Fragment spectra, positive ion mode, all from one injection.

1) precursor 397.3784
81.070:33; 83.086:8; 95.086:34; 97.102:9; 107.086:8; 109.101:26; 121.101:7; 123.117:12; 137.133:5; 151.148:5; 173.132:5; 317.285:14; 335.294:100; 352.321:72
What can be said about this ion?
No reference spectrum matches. Candidate ion formulas, none certain: C24H49N2O2+ (78% of fragment height). Neutral losses: C2H7N to 352.321. Small ions: 173.132 C13H17+, 151.148 C11H19+, 137.133 C10H17+, 123.117 C9H15+, 121.101 C9H13+, 109.101 C8H13+, 107.086 C8H11+, 97.102 C7H13+, 95.086 C7H11+, 83.086 C6H11+, 81.070 C6H9+. Retention 424 s.

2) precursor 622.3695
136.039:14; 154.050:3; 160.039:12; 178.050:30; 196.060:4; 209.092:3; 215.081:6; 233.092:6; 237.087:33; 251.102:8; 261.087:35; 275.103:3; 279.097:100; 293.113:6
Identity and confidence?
Best ion formula, uncertain: C32H52N3O9+. Confidence 0.61. Retention 425 s.
Peak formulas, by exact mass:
- 136.039: C7H6NO2+
- 160.039: C9H6NO2+
- 178.050: C9H8NO3+
- 196.060: C9H10NO4+
- 215.081: C12H11N2O2+
- 233.092: C12H13N2O3+
- 237.087: C11H13N2O4+
- 251.102: C12H15N2O4+
- 261.087: C13H13N2O4+
- 279.097: C13H15N2O5+
- 293.113: C14H17N2O5+

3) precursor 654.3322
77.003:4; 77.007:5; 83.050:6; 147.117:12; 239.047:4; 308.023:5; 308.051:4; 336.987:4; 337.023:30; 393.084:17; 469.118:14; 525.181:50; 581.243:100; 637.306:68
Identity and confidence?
Tentatively CC(C)(C)c1ccc(OP2(=O)OCC3(CO2)COP(=O)(Oc2ccc(C(C)(C)C)cc2C(C)(C)C)OC3)c(C(C)(C)C)c1 (C33H50O8P2, [M+NH4]+). Likely class: Organic phosphoric acids and derivatives. Confidence 0.66. Retention 427 s.
Peak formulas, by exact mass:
- 83.050: C5H7O+
- 147.117: C11H15+
- 239.047: C11H12O4P+
- 308.023: C13H12NO4P2+
- 337.023: C11H15O8P2+
- 469.118: C21H27O8P2+
- 525.181: C25H35O8P2+
- 581.243: C29H43O8P2+ loss of C4H11N
- 637.306: C33H51O8P2+ loss of NH3
Candidates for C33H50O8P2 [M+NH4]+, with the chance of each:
- 66% CC(C)(C)c1ccc(OP2(=O)OCC3(CO2)COP(=O)(Oc2ccc(C(C)(C)C)cc2C(C)(C)C)OC3)c(C(C)(C)C)c1
- 34% none of these

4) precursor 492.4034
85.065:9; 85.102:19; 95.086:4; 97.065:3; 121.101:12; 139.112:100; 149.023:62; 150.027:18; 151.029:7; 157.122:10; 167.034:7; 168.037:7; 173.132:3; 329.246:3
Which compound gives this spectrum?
Ion C30H54NO4+, likely [M+NH4]+ of C30H50O4; structure open. This scan alone may not settle the call. Confidence 0.81. Retention 428 s.
Peak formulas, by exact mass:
- 85.065: C5H9O+
- 85.102: C6H13+
- 95.086: C7H11+
- 121.101: C9H13+
- 139.112: C9H15O+
- 149.023: C8H5O3+
- 157.122: C9H17O2+
- 167.034: C8H7O4+

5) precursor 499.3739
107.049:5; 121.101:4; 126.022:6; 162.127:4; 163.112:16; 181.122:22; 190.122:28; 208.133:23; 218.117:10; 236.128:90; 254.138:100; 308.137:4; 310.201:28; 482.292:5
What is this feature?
Best ion formula, uncertain: C27H51N2O6+. Confidence 0.61. Retention 430 s.
Peak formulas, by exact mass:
- 107.049: C7H7O+
- 163.112: C11H15O+
- 181.122: C11H17O2+
- 190.122: C12H16NO+
- 208.133: C12H18NO2+
- 218.117: C13H16NO2+
- 236.128: C13H18NO3+
- 254.138: C13H20NO4+
- 310.201: C17H28NO4+

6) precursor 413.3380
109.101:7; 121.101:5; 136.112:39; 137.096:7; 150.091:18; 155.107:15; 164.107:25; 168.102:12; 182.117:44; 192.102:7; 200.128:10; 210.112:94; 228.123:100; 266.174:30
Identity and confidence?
Best ion formula, uncertain: C23H45N2O4+. Confidence 0.78. Retention 433 s.
Peak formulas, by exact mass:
- 109.101: C8H13+
- 121.101: C9H13+
- 136.112: C9H14N+
- 137.096: C9H13O+
- 150.091: C9H12NO+
- 155.107: C9H15O2+
- 164.107: C10H14NO+
- 168.102: C9H14NO2+
- 182.117: C10H16NO2+
- 192.102: C11H14NO2+
- 200.128: C10H18NO3+
- 210.112: C11H16NO3+
- 228.123: C11H18NO4+

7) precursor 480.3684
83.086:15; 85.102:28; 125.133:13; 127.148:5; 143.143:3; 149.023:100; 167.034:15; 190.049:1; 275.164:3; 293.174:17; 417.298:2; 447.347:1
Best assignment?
Ion C28H50NO5+, likely [M+NH4]+ of C28H46O5; structure open. Confidence 0.87. Retention 433 s.
Peak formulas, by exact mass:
- 83.086: C6H11+
- 85.102: C6H13+
- 125.133: C9H17+
- 127.148: C9H19+
- 149.023: C8H5O3+
- 167.034: C8H7O4+
- 293.174: C17H25O4+

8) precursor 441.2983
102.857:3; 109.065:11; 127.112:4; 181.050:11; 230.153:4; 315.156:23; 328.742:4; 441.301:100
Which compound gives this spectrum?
Best ion formula, uncertain: C28H41O4+. This scan alone may not settle the call. Retention 434 s.

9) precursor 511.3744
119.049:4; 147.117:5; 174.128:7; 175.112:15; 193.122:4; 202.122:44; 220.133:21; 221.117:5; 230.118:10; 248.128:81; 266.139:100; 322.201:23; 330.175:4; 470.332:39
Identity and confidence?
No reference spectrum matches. Candidate ion formulas, none certain: C28H51N2O6+ (84% of fragment height). If C28H51N2O6+: main product ions: 322.201 C18H28NO4+, 266.139 C14H20NO4+, 248.128 C14H18NO3+, 230.118 C14H16NO2+, 221.117 C13H17O3+, 220.133 C13H18NO2+, 202.122 C13H16NO+, 193.122 C12H17O2+, 175.112 C12H15O+, 174.128 C12H16N+, 147.117 C11H15+, 119.049 C8H7O+. Retention 435 s.

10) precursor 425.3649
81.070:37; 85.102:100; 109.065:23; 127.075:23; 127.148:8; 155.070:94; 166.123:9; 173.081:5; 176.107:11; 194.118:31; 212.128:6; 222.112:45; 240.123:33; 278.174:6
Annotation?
[M+H]+ of C26H48O4, probably DINCH, CC(C)CCCCCCOC(=O)C1CCCCC1C(=O)OCCCCCCC(C)C. Likely class: Fatty Acyls. This scan alone may not settle the call. Confidence 0.73. Retention 436 s.
Peak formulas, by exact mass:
- 81.070: C6H9+
- 85.102: C6H13+ from *CCCC(C)C
- 109.065: C7H9O+
- 127.075: C7H11O2+
- 127.148: C9H19+ from *CCCCCCC(C)C
- 155.070: C8H11O3+
- 173.081: C8H13O4+
Candidates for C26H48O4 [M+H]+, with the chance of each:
- 73% DINCH, CC(C)CCCCCCOC(=O)C1CCCCC1C(=O)OCCCCCCC(C)C
- 3% dinonyl cyclohexane-1,2-dicarboxylate, CCCCCCCCCOC(=O)C1CCCCC1C(=O)OCCCCCCCCC
- 24% none of these

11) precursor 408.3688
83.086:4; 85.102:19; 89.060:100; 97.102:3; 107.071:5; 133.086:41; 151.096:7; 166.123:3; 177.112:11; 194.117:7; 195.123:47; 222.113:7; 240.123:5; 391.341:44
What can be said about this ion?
Tentatively 2-[2-[2-(2-tetradecoxyethoxy)ethoxy]ethoxy]ethanol, CCCCCCCCCCCCCCOCCOCCOCCOCCO or a related isomer (C22H46O5, [M+NH4]+). Confidence 0.68. Retention 438 s.
Peak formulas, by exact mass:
- 83.086: C6H11+
- 85.102: C6H13+
- 107.071: C4H11O3+
- 151.096: C6H15O4+
- 195.123: C8H19O5+
- 391.341: C22H47O5+ loss of NH3
Candidates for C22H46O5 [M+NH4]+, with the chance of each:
- 68% 2-[2-[2-(2-tetradecoxyethoxy)ethoxy]ethoxy]ethanol, CCCCCCCCCCCCCCOCCOCCOCCOCCO
- 32% none of these

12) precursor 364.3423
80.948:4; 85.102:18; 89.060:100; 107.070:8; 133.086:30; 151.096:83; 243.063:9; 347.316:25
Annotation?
Tentatively 2-[2-(2-tetradecoxyethoxy)ethoxy]ethanol, CCCCCCCCCCCCCCOCCOCCOCCO or a related isomer (C20H42O4, [M+NH4]+). Likely class: Organooxygen compounds. Confidence 0.61. Retention 438 s.
Peak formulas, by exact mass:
- 85.102: C6H13+
- 107.070: C4H11O3+
- 151.096: C6H15O4+
- 347.316: C20H43O4+ loss of NH3
Candidates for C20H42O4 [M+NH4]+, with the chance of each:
- 61% 2-[2-(2-tetradecoxyethoxy)ethoxy]ethanol, CCCCCCCCCCCCCCOCCOCCOCCO
- 39% none of these

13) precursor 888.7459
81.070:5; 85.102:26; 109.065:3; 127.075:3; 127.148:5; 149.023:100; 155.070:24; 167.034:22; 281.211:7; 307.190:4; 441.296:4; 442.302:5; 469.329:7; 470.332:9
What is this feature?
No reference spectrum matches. No confident formula. Small ions: 155.070 C8H11O3+, 127.148 C9H19+, 85.102 C6H13+. Retention 442 s.

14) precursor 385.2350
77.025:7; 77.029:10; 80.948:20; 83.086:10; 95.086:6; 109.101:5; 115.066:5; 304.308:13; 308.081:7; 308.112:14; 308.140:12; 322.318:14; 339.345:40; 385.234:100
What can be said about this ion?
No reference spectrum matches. No confident formula. Small ions: 109.101 C8H13+, 95.086 C7H11+, 83.086 C6H11+. Retention 446 s.

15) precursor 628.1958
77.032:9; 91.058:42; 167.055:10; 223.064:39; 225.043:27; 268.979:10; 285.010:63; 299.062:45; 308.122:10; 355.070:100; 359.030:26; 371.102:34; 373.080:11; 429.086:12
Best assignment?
Reads as siloxane background ion. Confidence 0.95. Retention 450 s.

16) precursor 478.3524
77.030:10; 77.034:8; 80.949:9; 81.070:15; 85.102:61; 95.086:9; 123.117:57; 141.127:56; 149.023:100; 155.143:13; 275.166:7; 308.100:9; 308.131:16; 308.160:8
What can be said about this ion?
Best ion formula, uncertain: C28H48NO5+. Confidence 0.81. Retention 452 s.
Peak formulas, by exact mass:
- 81.070: C6H9+
- 85.102: C6H13+
- 95.086: C7H11+
- 123.117: C9H15+
- 141.127: C9H17O+
- 149.023: C8H5O3+
- 155.143: C10H19O+

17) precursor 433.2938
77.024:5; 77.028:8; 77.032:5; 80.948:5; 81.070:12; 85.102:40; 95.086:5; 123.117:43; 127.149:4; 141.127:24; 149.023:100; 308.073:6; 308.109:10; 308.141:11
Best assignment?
Ion C26H41O5+, likely [M+H]+ of C26H40O5; structure open. Likely class: Benzene and substituted derivatives. Confidence 0.80. Retention 452 s.
Peak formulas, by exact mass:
- 77.024: C2H5O3+
- 81.070: C6H9+
- 85.102: C6H13+
- 95.086: C7H11+
- 123.117: C9H15+
- 127.149: C9H19+
- 141.127: C9H17O+
- 149.023: C8H5O3+

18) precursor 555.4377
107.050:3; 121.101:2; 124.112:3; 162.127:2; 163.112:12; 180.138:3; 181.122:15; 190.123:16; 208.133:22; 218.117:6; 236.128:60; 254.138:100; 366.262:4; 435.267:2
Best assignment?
Best ion formula, uncertain: C31H59N2O6+. Confidence 0.57. Retention 457 s.
Peak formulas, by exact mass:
- 163.112: C11H15O+
- 181.122: C11H17O2+
- 190.123: C12H16NO+
- 208.133: C12H18NO2+
- 218.117: C13H16NO2+
- 236.128: C13H18NO3+
- 254.138: C13H20NO4+

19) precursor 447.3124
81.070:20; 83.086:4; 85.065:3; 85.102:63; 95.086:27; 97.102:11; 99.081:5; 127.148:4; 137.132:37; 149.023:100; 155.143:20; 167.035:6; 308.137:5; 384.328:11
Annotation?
Ion C27H43O5+, likely [M+H]+ of C27H42O5; structure open. Confidence 0.73. Retention 459 s.
Peak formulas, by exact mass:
- 81.070: C6H9+
- 83.086: C6H11+
- 85.102: C6H13+
- 95.086: C7H11+
- 97.102: C7H13+
- 99.081: C6H11O+
- 127.148: C9H19+
- 137.132: C10H17+
- 149.023: C8H5O3+
- 155.143: C10H19O+
- 167.035: C8H7O4+

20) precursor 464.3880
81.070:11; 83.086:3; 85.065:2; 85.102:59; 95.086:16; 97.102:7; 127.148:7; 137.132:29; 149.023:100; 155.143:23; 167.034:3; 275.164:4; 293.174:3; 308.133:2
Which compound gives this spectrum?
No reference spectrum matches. No confident formula. Small ions: 155.143 C10H19O+, 137.132 C10H17+, 127.148 C9H19+, 97.102 C7H13+, 95.086 C7H11+, 85.102 C6H13+, 81.070 C6H9+. Retention 462 s.

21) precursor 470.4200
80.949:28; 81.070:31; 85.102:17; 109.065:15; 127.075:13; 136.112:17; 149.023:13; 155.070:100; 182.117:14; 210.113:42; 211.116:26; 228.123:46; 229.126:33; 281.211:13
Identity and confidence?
Ion C28H56NO4+, likely [M+NH4]+ of C28H52O4; structure open. This scan alone may not settle the call. Confidence 0.74. Retention 463 s.
Peak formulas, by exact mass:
- 81.070: C6H9+
- 85.102: C6H13+
- 109.065: C7H9O+
- 127.075: C7H11O2+
- 155.070: C8H11O3+
- 182.117: C10H16NO2+
Candidates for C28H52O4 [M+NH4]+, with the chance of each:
- 12% bis(8-methylnonyl) cyclohexane-1,2-dicarboxylate, CC(C)CCCCCCCOC(=O)C1CCCCC1C(=O)OCCCCCCCC(C)C
- 7% didecyl cyclohexane-1,2-dicarboxylate, CCCCCCCCCCOC(=O)C1CCCCC1C(=O)OCCCCCCCCCC
- 3% bis(3,7-dimethyloctyl) cyclohexane-1,2-dicarboxylate, CC(C)CCCC(C)CCOC(=O)C1CCCCC1C(=O)OCCC(C)CCCC(C)C
- 78% none of these

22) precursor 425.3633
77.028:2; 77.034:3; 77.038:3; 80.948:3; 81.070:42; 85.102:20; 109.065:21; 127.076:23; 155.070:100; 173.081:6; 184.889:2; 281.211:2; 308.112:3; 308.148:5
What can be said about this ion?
[M+H]+ of C26H48O4, probably DINCH, CC(C)CCCCCCOC(=O)C1CCCCC1C(=O)OCCCCCCC(C)C. Likely class: Fatty Acyls. Confidence 0.81. Retention 463 s.
Peak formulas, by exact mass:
- 81.070: C6H9+
- 85.102: C6H13+ from *CCCC(C)C
- 109.065: C7H9O+
- 127.076: C7H11O2+
- 155.070: C8H11O3+
- 173.081: C8H13O4+
Candidates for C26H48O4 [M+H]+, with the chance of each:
- 81% DINCH, CC(C)CCCCCCOC(=O)C1CCCCC1C(=O)OCCCCCCC(C)C
- 4% dinonyl cyclohexane-1,2-dicarboxylate, CCCCCCCCCOC(=O)C1CCCCC1C(=O)OCCCCCCCCC
- 15% none of these

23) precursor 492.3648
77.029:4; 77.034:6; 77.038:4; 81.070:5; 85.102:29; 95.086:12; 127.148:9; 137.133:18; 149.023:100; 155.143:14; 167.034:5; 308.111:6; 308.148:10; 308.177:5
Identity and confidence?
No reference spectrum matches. No confident formula. Small ions: 155.143 C10H19O+, 137.133 C10H17+, 127.148 C9H19+, 95.086 C7H11+, 85.102 C6H13+. Retention 464 s.

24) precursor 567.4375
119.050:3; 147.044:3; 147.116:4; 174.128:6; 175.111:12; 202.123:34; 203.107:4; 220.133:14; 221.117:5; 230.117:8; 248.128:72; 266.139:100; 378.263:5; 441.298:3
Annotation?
Best ion formula, uncertain: C32H59N2O6+. Confidence 0.66. Retention 467 s.
Peak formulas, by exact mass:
- 147.116: C11H15+
- 174.128: C12H16N+
- 175.111: C12H15O+
- 202.123: C13H16NO+
- 220.133: C13H18NO2+
- 221.117: C13H17O3+
- 230.117: C14H16NO2+
- 248.128: C14H18NO3+
- 266.139: C14H20NO4+
- 378.263: C22H36NO4+

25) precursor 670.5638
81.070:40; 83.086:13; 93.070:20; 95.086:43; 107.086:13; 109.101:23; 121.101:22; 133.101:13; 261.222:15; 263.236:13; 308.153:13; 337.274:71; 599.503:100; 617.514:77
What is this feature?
Ion C39H76NO7+, likely [M+NH4]+ of C39H72O7; structure open. Confidence 0.96. Retention 467 s.
Peak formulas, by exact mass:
- 81.070: C6H9+
- 83.086: C6H11+
- 93.070: C7H9+
- 95.086: C7H11+
- 107.086: C8H11+
- 109.101: C8H13+
- 121.101: C9H13+
- 133.101: C10H13+
- 261.222: C18H29O+
- 263.236: C18H31O+
- 337.274: C21H37O3+
- 599.503: C39H67O4+ loss of H9NO3
- 617.514: C39H69O5+ loss of 2 H2O + NH3

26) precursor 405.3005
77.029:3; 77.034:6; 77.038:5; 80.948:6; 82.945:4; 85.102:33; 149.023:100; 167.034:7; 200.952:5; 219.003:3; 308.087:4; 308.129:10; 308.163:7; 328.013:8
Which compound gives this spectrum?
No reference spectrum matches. Candidate ion formulas, none certain: C25H41O4+ (40% of fragment height). If right, neutral C25H40O4, [M+H]+. If C25H41O4+: main product ions: 167.034 C8H7O4+, 149.023 C8H5O3+, 85.102 C6H13+, 77.038 C6H5+. Retention 469 s.

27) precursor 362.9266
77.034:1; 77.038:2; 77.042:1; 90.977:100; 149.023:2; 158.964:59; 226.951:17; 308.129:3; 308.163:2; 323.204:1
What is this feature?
Probably not a sample metabolite as such: salt cluster ion, C5H5O10Na6+. Confidence 0.94. Retention 469 s.

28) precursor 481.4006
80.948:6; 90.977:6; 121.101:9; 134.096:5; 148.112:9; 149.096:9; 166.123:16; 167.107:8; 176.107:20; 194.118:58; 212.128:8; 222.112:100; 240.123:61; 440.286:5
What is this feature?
Ion C28H53N2O4+, likely [M+NH4]+ of C28H49NO4; structure open. Confidence 0.77. Retention 471 s.
Peak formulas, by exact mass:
- 121.101: C9H13+
- 134.096: C9H12N+
- 148.112: C10H14N+
- 149.096: C10H13O+
- 166.123: C10H16NO+
- 167.107: C10H15O2+
- 176.107: C11H14NO+
- 194.118: C11H16NO2+
- 212.128: C11H18NO3+
- 222.112: C12H16NO3+
- 240.123: C12H18NO4+

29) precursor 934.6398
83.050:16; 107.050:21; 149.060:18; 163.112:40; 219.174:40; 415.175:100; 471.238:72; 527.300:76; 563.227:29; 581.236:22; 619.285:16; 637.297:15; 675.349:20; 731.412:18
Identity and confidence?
[M+NH4]+ of C56H84O10, probably CC(C)(C)c1cc(CCC(=O)OCC(CO)(COC(=O)CCc2cc(C(C)(C)C)c(O)c(C(C)(C)C)c2)COC(=O)CCc2cc(C(C)(C)C)c(O)c(C(C)(C)C)c2)cc(C(C)(C)C)c1O. Confidence 0.74. Retention 471 s.
Peak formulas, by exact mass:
- 83.050: C5H7O+
- 107.050: C7H7O+ hydroxybenzyl
- 149.060: C9H9O2+
- 163.112: C11H15O+
- 219.174: C15H23O+ from *Cc1cc(C(C)(C)C)c(O)c(C(C)(C)C)c1
- 415.175: C23H27O7+
- 471.238: C27H35O7+
- 527.300: C31H43O7+
- 581.236: C32H37O10+
Candidates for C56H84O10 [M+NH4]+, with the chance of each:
- 74% CC(C)(C)c1cc(CCC(=O)OCC(CO)(COC(=O)CCc2cc(C(C)(C)C)c(O)c(C(C)(C)C)c2)COC(=O)CCc2cc(C(C)(C)C)c(O)c(C(C)(C)C)c2)cc(C(C)(C)C)c1O
- 26% none of these

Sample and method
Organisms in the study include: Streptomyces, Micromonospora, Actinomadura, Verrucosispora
MS platform: Q Exactive
Method: Q Exactive, C18, positive mode
Material: bacterial culture crude extract
Strain: PTE-045
Extract: ethyl acetate
Time: 7 days
Medium: medium A1
Study: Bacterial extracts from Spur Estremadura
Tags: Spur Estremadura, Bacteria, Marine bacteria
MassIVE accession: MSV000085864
